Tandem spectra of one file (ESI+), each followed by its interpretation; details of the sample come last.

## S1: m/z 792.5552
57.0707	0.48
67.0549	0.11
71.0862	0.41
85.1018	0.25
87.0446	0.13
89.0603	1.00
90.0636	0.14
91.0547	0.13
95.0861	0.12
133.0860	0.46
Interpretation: Ion formula probably C45H79NO8P+. Likely class: Glycerophospholipids. A better scan would help confirm this. Retention 358 s.
Peak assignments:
- 57.0707 C4H9+
- 67.0549 C5H7+
- 71.0862 C5H11+
- 85.1018 C6H13+
- 87.0446 C4H7O2+
- 91.0547 C7H7+
- 95.0861 C7H11+

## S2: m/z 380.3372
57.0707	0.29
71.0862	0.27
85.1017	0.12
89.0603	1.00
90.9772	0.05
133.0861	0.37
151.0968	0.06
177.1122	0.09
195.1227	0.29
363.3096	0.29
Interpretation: Likely 3,6,9,12-Tetraoxatetracosan-1-ol, CCCCCCCCCCCCOCCOCCOCCOCCO or a close isomer (C20H42O5, [M+NH4]+). Likely class: Organooxygen compounds. Retention 364 s.
Peak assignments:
- 57.0707 C4H9+
- 71.0862 C5H11+
- 85.1017 C6H13+
- 151.0968 C6H15O4+
- 195.1227 C8H19O5+
Candidates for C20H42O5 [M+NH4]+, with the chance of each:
- 3,6,9,12-Tetraoxatetracosan-1-ol, CCCCCCCCCCCCOCCOCCOCCOCCO, p=0.79
- 2-[2-[2-[2-(5-methylundecoxy)ethoxy]ethoxy]ethoxy]ethanol, CCCCCCC(C)CCCCOCCOCCOCCOCCO, p=0.05
- other, p=0.16

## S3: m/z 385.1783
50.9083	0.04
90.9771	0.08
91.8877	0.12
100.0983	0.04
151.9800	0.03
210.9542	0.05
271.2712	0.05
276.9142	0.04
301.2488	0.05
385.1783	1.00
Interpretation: Ion formula probably C26H25O3+. May be an in-source fragment. Retention 368 s.

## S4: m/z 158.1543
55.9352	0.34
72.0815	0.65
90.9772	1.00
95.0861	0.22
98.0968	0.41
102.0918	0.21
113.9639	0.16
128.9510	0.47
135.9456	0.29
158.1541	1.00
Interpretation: Ion C9H20NO+, likely [M+H]+ of C9H19NO; structure open. Much of the strong signal is not assigned to this ion. Retention 369 s.

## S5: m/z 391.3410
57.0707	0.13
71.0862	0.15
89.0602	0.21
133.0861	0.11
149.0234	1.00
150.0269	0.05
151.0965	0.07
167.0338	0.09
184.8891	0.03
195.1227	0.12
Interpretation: Ion formula probably C22H47O5+. Retention 398 s.

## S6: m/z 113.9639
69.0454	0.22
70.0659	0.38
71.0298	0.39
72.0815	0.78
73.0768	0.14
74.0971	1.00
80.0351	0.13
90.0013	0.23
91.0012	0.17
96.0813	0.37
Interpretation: No formula scored well. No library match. Retention 407 s.

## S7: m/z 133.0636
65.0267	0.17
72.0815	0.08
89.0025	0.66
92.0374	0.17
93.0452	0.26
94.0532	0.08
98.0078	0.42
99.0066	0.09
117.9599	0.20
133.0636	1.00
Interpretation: Small ions: 93.0452 C5H5N2+. No formula scored well. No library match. Retention 447 s.

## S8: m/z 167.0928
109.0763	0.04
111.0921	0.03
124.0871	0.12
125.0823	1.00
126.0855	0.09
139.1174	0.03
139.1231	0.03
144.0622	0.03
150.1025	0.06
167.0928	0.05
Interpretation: Ion C7H11N4O+, likely [M+H]+ of C7H10N4O; structure open. A better scan would help confirm this. Retention 459 s.
Peak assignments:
- 109.0763 C6H9N2+ loss of CH2N2O
- 124.0871 C6H10N3+ loss of HNCO
- 125.0823 C5H9N4+ loss of C2H2O
- 167.0928 C7H11N4O+ (precursor)

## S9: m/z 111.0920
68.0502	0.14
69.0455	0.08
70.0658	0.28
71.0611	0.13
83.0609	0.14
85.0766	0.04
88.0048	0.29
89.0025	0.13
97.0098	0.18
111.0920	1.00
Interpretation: Ion formula C6H11N2+; adduct and structure open. Retention 460 s.
Peak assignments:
- 68.0502 C4H6N+ loss of C2H5N
- 69.0455 C3H5N2+ loss of C3H6
- 70.0658 C4H8N+ loss of C2H3N
- 71.0611 C3H7N2+ loss of C3H4
- 83.0609 C4H7N2+ loss of C2H4
- 85.0766 C4H9N2+ loss of C2H2
- 111.0920 C6H11N2+ (precursor)

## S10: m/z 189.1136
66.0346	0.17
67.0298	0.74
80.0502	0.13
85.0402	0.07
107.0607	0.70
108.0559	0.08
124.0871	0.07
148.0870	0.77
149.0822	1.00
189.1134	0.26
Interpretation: Ion formula probably C10H13N4+. Retention 485 s.
Peak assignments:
- 66.0346 C4H4N+
- 67.0298 C3H3N2+
- 80.0502 C5H6N+
- 107.0607 C6H7N2+ loss of C4H6N2
- 108.0559 C5H6N3+ loss of C5H7N
- 124.0871 C6H10N3+ loss of C4H3N
- 148.0870 C8H10N3+ loss of C2H3N
- 149.0822 C7H9N4+ loss of C3H4
- 189.1134 C10H13N4+ (precursor)

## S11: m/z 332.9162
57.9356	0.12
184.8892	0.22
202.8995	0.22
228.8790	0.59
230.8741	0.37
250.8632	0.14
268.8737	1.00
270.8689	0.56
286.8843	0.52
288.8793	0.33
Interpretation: Reads as inorganic or metal-containing ion. Retention 498 s.

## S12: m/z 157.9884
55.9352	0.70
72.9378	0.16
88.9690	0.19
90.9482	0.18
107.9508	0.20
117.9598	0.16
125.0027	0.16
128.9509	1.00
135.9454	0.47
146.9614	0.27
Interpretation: Reads as inorganic or metal-containing ion. Retention 503 s.

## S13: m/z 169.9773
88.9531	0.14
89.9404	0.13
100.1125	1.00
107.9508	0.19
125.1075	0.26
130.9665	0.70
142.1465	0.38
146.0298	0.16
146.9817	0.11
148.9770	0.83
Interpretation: Reads as inorganic or metal-containing ion. A better scan would help confirm this. Retention 518 s.

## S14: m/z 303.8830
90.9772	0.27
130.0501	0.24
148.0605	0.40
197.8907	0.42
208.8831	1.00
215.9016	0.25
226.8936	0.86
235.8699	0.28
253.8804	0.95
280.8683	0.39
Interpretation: Reads as inorganic or metal-containing ion. Retention 542 s.

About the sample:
Organism or sample type: Homo sapiens
Mass spectrometer: Q Exactive
Study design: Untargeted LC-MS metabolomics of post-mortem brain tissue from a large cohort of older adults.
Sample metadata: material: brain tissue
Study: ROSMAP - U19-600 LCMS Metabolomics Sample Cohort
